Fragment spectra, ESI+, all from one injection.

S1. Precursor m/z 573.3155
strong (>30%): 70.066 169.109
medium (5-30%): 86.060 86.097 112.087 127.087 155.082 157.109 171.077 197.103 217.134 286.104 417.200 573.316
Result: Tentatively NC(N)=NCCCC(N)C(=O)NCC(=O)N1CCCC1C(=O)NC(Cc1ccccc1)C(=O)N1CCCC1C(=O)O or a related isomer (C27H40N8O6, [M+H]+). Confidence 0.52. Eluted at 244 s.
Fragment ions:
- 573.316 C27H41N8O6+ (precursor)
- 417.200 C18H25N8O4+
- 286.104 C11H16N3O6+
- 217.134 C13H17N2O+
- 197.103 C8H13N4O2+
- 171.077 C7H11N2O3+
- 169.109 C7H13N4O+
- 157.109 C6H13N4O+
- 155.082 C7H11N2O2+
- 127.087 C6H11N2O+
- 112.087 C5H10N3+
- 86.097 C5H12N+
- 86.060 C4H8NO+
- 70.066 C4H8N+
Possible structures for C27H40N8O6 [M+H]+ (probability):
- NC(N)=NCCCC(N)C(=O)NCC(=O)N1CCCC1C(=O)NC(Cc1ccccc1)C(=O)N1CCCC1C(=O)O, p=42%
- not listed, p=58%

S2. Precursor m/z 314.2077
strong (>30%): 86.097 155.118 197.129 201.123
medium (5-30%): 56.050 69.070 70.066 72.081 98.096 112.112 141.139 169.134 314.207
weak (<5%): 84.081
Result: Likely formula C15H27N3O4 ([M+H]+, ion C15H28N3O4+). Likely class: Carboxylic acids and derivatives. Confidence 0.78. Eluted at 246 s.
Fragment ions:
- 314.207 C15H28N3O4+ (precursor)
- 201.123 C9H17N2O3+
- 197.129 C10H17N2O2+
- 169.134 C9H17N2O+
- 155.118 C8H15N2O+
- 141.139 C8H17N2+
- 112.112 C7H14N+
- 98.096 C6H12N+
- 86.097 C5H12N+
- 72.081 C4H10N+
- 70.066 C4H8N+
- 69.070 C5H9+
- 56.050 C3H6N+

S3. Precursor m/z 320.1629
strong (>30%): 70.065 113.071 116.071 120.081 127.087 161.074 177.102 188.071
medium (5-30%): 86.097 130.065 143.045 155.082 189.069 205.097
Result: Ion formula probably C13H26N3O4S+. This scan alone may not settle the call. Confidence 0.65. Eluted at 242 s.
Fragment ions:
- 205.097 C11H13N2O2+
- 189.069 C7H13N2O2S+
- 177.102 C10H13N2O+
- 161.074 C6H13N2OS+
- 155.082 C7H11N2O2+
- 143.045 C5H7N2O3+
- 130.065 C9H8N+
- 127.087 C6H11N2O+
- 120.081 C8H10N+
- 116.071 C5H10NO2+
- 113.071 C5H9N2O+
- 86.097 C5H12N+
- 70.065 C4H8N+

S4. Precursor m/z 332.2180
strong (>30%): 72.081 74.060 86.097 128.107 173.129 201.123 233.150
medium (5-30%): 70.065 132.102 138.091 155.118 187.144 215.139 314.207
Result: Likely formula C15H29N3O5 ([M+H]+, ion C15H30N3O5+). Confidence 0.96. Eluted at 244 s.
Fragment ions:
- 314.207 C15H28N3O4+
- 233.150 C10H21N2O4+
- 215.139 C10H19N2O3+
- 201.123 C9H17N2O3+
- 187.144 C9H19N2O2+
- 173.129 C8H17N2O2+
- 155.118 C8H15N2O+
- 138.091 C8H12NO+
- 132.102 C6H14NO2+
- 128.107 C7H14NO+
- 86.097 C5H12N+
- 74.060 C3H8NO+
- 72.081 C4H10N+
- 70.065 C4H8N+
Possible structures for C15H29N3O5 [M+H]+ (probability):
- Thr-Val-Leu, CC(C)CC(NC(=O)C(NC(=O)C(N)C(C)O)C(C)C)C(=O)O, p=20%
- Thr-Val-Ile, CCC(C)C(NC(=O)C(NC(=O)C(N)C(C)O)C(C)C)C(=O)O, p=14%
- not listed, p=66%

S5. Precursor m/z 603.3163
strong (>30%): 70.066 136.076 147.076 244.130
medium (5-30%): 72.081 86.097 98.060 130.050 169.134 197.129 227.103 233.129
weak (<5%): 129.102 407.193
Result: Likely CC(C)C(N)C(=O)N1CCCC1C(=O)NC(Cc1ccc(O)cc1)C(=O)N1CCCC1C(=O)NC(CCC(N)=O)C(=O)O or a close isomer (C29H42N6O8, [M+H]+). Likely class: Polypeptides. Confidence 0.77. Eluted at 243 s.
Fragment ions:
- 407.193 C19H27N4O6+
- 244.130 C10H18N3O4+
- 233.129 C13H17N2O2+
- 227.103 C10H15N2O4+
- 197.129 C10H17N2O2+
- 169.134 C9H17N2O+
- 147.076 C5H11N2O3+
- 136.076 C8H10NO+
- 130.050 C5H8NO3+
- 129.102 C6H13N2O+
- 98.060 C5H8NO+
- 86.097 C5H12N+
- 72.081 C4H10N+
- 70.066 C4H8N+
Possible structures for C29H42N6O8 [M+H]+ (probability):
- CC(C)C(N)C(=O)N1CCCC1C(=O)NC(Cc1ccc(O)cc1)C(=O)N1CCCC1C(=O)NC(CCC(N)=O)C(=O)O, p=77%
- not listed, p=23%

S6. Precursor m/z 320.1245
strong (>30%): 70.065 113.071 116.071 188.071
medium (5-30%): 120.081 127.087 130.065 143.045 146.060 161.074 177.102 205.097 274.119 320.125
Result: Likely aspartyltryptophan, NC(CC(=O)O)C(=O)NC(Cc1c[nH]c2ccccc12)C(=O)O or a close isomer (C15H17N3O5, [M+H]+). Likely class: Carboxylic acids and derivatives. Confidence 0.74. Eluted at 245 s.
Fragment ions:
- 320.125 C15H18N3O5+ (precursor)
- 274.119 C14H16N3O3+
- 205.097 C11H13N2O2+
- 188.071 C11H10NO2+
- 177.102 C10H13N2O+
- 146.060 C9H8NO+
- 143.045 C5H7N2O3+
- 130.065 C9H8N+
- 127.087 C6H11N2O+
- 120.081 C8H10N+
- 116.071 C5H10NO2+
- 113.071 C5H9N2O+
- 70.065 C4H8N+
Possible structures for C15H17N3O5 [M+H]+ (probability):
- aspartyltryptophan, NC(CC(=O)O)C(=O)NC(Cc1c[nH]c2ccccc12)C(=O)O, p=74%
- not listed, p=26%

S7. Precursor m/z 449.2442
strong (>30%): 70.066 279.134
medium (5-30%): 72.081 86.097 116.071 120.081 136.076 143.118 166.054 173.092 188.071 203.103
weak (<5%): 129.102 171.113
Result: Formula candidates: C27H33N2O4+ (94% of fragment height). If right, neutral C27H32N2O4, [M+H]+. Assuming C27H33N2O4+: main product ions: 279.134 C14H19N2O4+, 203.103 C8H15N2O4+, 188.071 C11H10NO2+, 173.092 C7H13N2O3+, 143.118 C7H15N2O+, 136.076 C8H10NO+, 129.102 C6H13N2O+, 120.081 C8H10N+, 116.071 C5H10NO2+, 86.097 C5H12N+, 72.081 C4H10N+, 70.066 C4H8N+. Eluted at 245 s.

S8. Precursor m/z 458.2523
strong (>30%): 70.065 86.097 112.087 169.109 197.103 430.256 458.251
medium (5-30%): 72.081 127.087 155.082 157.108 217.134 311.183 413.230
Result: Ion formula probably C22H32N7O4+. Likely class: Carboxylic acids and derivatives. Confidence 0.80. Eluted at 243 s.
Fragment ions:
- 458.251 C22H32N7O4+ (precursor)
- 430.256 C21H32N7O3+
- 413.230 C21H29N6O3+
- 311.183 C13H23N6O3+
- 217.134 C13H17N2O+
- 197.103 C8H13N4O2+
- 169.109 C7H13N4O+
- 157.108 C6H13N4O+
- 155.082 C7H11N2O2+
- 127.087 C6H11N2O+
- 112.087 C5H10N3+
- 86.097 C5H12N+
- 72.081 C4H10N+
- 70.065 C4H8N+
Possible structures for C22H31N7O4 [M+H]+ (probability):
- N=C(N)NCCCC1NC(=O)CNC(=O)C2CCCN2C(=O)C(Cc2ccccc2)NC1=O (in silico), p=8%
- N=C(N)NCCCC1NC(=O)C(Cc2ccccc2)NC(=O)C2CCCN2C(=O)CNC1=O (in silico), p=4%
- not listed, p=88%

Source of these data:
Source given for the study: 818|Bacteroides thetaiotaomicron
Acquired on: Q Exactive
Method: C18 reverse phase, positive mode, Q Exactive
Time: 72 h
Extract: C18 SPE, methanol-water (1:1)
Medium: PSB
Treatment: Lettuce extract
Title: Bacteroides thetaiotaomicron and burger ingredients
Tags: anaerobic bacteria, human gut microbiome, food ingredients, burger
Repository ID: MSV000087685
